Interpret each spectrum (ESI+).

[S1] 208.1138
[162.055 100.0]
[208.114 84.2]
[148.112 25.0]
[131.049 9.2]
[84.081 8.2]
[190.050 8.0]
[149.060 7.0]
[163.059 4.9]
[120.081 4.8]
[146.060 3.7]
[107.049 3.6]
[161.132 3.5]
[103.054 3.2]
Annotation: Small ions: 148.112 C10H14N+, 84.081 C5H10N+. No confident formula. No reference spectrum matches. Retention time: 43 s.

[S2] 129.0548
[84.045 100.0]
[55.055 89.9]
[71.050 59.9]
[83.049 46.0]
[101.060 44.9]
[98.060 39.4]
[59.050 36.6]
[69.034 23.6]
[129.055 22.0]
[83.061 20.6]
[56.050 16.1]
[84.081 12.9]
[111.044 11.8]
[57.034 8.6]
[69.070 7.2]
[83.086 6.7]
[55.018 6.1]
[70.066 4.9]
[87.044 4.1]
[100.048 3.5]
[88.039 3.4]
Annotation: Losses from the precursor: CO to 101.060, CH2O2 to 83.049, C2H4O2 to 69.034, C2H2O3 to 55.055. Small ions: 101.060 C5H9O2+, 84.045 C4H6NO+, 83.061 C4H7N2+, 83.049 C5H7O+, 71.050 C4H7O+, 69.070 C5H9+, 69.034 C4H5O+, 59.050 C3H7O+, 57.034 C3H5O+, 56.050 C3H6N+, 55.055 C4H7+, 55.018 C3H3O+. No confident formula. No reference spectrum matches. Retention time: 44 s.

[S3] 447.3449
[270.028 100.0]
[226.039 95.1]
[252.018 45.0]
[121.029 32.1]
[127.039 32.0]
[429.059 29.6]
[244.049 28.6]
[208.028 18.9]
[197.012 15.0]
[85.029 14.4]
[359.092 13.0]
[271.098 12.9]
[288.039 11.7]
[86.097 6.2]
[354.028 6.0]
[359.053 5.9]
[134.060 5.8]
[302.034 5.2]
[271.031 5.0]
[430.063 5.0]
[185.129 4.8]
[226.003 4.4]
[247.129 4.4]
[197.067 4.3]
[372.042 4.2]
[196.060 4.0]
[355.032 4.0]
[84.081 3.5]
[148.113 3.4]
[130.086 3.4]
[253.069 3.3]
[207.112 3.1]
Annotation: Small ions: 86.097 C5H12N+, 85.029 C4H5O2+. No confident formula. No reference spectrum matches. Retention time: 45 s.

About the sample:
Organism or sample type: Homo sapiens
Instrument: Q Exactive
Preparation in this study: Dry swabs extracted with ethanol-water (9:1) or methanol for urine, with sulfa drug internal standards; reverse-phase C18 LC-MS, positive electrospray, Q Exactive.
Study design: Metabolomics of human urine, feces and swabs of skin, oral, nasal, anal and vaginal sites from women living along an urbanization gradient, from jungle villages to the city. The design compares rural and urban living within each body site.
Run details: clinical group: healthy; extract: methanol; material: urine; method: C18 positive ESI, Q Exactive
Data set: Amerindians UrbanizationGradient
Accession: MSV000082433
